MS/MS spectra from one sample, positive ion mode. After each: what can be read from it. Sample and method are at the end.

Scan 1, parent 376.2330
  81.070: 52 [C6H9+]
  92.028: 43
  102.091: 999 [C5H12NO+]
  103.095: 45
  123.117: 102 [C9H15+]
  125.858: 41
  376.233: 401 [precursor]
Interpretation: Tentative composition C18H34NO7+. (p = 0.58). Elutes at 1.8 min.

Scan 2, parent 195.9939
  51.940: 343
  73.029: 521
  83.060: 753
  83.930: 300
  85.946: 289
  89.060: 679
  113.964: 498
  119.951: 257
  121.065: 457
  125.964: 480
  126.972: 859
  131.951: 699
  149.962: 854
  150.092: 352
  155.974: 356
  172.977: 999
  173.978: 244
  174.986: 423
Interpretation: Reads as inorganic or metal-containing ion. (p = 0.65). Elutes at 1.1 min.

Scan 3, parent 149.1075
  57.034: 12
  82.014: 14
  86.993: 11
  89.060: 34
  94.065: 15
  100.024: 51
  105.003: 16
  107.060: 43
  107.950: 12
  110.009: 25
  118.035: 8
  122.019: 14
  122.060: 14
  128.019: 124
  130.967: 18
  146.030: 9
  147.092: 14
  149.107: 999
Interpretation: Precursor loses C3H6 to 107.060. By mass alone: 147.092 C9H11N2+, 107.060 C6H7N2+, 94.065 C6H8N+. Elutes at 0.4 min.

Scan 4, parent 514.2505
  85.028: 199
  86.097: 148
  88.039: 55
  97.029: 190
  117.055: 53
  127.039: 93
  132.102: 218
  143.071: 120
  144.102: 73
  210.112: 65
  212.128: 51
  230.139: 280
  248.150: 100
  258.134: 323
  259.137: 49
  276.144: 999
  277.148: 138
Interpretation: Tentative formulas, best first: C21H40NO13+ (87% of fragment height). By mass alone: 144.102 C7H14NO2+, 143.071 C7H11O3+, 132.102 C6H14NO2+, 127.039 C6H7O3+, 117.055 C5H9O3+, 97.029 C5H5O2+, 88.039 C3H6NO2+, 86.097 C5H12N+, 85.028 C4H5O2+. Elutes at 0.5 min.

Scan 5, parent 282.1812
  56.050: 60 [C3H6N+]
  72.045: 54 [C3H6NO+]
  72.081: 113 [C4H10N+]
  74.060: 239 [C3H8NO+]
  87.118: 45
  89.060: 56
  92.901: 48
  100.076: 50 [C5H10NO+ (C9H14N2O2 lost)]
  114.091: 396 [C6H12NO+ (C8H12N2O2 lost)]
  136.076: 115 [C8H10NO+ (C6H14N2O2 lost)]
  145.001: 43
  150.077: 59
  165.055: 96 [C9H9O3+ (C5H15N3 lost)]
  169.097: 209 [C8H13N2O2+ (C6H11NO lost)]
  182.082: 123 [C9H12NO3+ (C5H12N2 lost)]
  237.123: 84 [C12H17N2O3+ (C2H7N lost)]
  242.736: 55
  282.181: 999 [precursor]
Interpretation: Tentative composition C14H24N3O3+. (p = 0.59). Elutes at 0.5 min.

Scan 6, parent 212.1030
  70.065: 73 [C4H8N+ (C5H6N2O3 lost)]
  72.081: 88 [C4H10N+ (C5H4N2O3 lost)]
  88.076: 72 [C4H10NO+ (C5H4N2O2 lost)]
  113.964: 164
  125.071: 42 [C6H9N2O+ (C3H5NO2 lost)]
  128.951: 97
  131.974: 40
  138.103: 40 [C7H12N3+ (C2H2O3 lost)]
  149.060: 27
  152.107: 51
  166.098: 539 [C8H12N3O+ (CH2O2 lost)]
  167.101: 48
  169.133: 27
  184.108: 73 [C8H14N3O2+ (CO lost)]
  194.082: 29
  195.077: 74 [C9H11N2O3+ (NH3 lost)]
  195.113: 94
  212.103: 999 [precursor]
Interpretation: Ion C9H14N3O3+, likely [M+H]+ of C9H13N3O3; structure open. (p = 0.74). Elutes at 0.4 min.

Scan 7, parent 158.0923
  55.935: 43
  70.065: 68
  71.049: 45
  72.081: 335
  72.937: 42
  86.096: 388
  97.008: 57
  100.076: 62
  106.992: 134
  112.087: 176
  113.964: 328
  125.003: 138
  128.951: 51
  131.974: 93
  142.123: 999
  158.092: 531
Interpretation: Tentative composition C6H12N3O2+. Some main peaks are unassigned, so the spectrum may be mixed. Elutes at 0.3 min.

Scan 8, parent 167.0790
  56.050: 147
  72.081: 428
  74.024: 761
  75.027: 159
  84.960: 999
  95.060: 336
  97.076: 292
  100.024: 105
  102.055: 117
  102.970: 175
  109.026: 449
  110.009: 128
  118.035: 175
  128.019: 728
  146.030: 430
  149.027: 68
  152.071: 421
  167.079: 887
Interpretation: Tentative composition C6H12N2NaO2+. Another ion of the same compound would help confirm this. Elutes at 0.2 min.

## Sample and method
Species: Homo sapiens
Acquired on: Q Exactive
Study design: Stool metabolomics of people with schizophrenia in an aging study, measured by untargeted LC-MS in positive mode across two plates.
Preparation in this study: Stool extracts, untargeted LC-MS/MS on a Q Exactive, positive mode, 2 µL injection; samples run in two plates with blanks and QC mixes.
Material: stool
Method: positive mode, Q Exactive
Clinical group: schizophrenia
Study: Schizophrenia and aging study
Tags: Metabolomics, Stool, LC/MS
